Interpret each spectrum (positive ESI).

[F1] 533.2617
strong (>30%): 70.066 [C4H8N+] 72.081 [C4H10N+] 86.097 [C5H12N+] 116.071 [C5H10NO2+] 215.140 [C10H19N2O3+]
medium (5-30%): 74.061 [C3H8NO+] 110.071 [C5H8N3+] 173.092 [C7H13N2O3+] 201.124 [C9H17N2O3+] 229.155 [C11H21N2O3+]
Interpretation: Ion formula probably C26H37N4O8+. This ion alone may not settle the call. Estimated probability 0.55. It comes off at 1.2 min.

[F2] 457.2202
strong (>30%): 70.066 [C4H8N+] 72.081 [C4H10N+] 86.097 [C5H12N+] 116.071 [C5H10NO2+] 147.077 [C5H11N2O3+] 244.129 373.178 [C20H25N2O5+ loss of CH8O4]
medium (5-30%): 164.107 [C10H14NO+] 215.140 [C10H19N2O3+] 229.155 [C11H21N2O3+]
Interpretation: Ion formula probably C21H33N2O9+. A better scan would help confirm this. Estimated probability 0.65. It comes off at 1.2 min.

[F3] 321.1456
strong (>30%): 70.066 [C4H8N+] 72.081 [C4H10N+] 86.097 [C5H12N+] 143.118 [C7H15N2O+] 285.123 [C16H17N2O3+ loss of 2 H2O] 303.134 [C16H19N2O4+ loss of H2O] 321.145 [C16H21N2O5+ (precursor)]
medium (5-30%): 120.081 150.059 171.113 [C8H15N2O2+]
Interpretation: Ion formula probably C16H21N2O5+. Estimated probability 0.74. It comes off at 1.2 min.

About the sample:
Species: Mus musculus
Acquired on: Q Exactive
Preparation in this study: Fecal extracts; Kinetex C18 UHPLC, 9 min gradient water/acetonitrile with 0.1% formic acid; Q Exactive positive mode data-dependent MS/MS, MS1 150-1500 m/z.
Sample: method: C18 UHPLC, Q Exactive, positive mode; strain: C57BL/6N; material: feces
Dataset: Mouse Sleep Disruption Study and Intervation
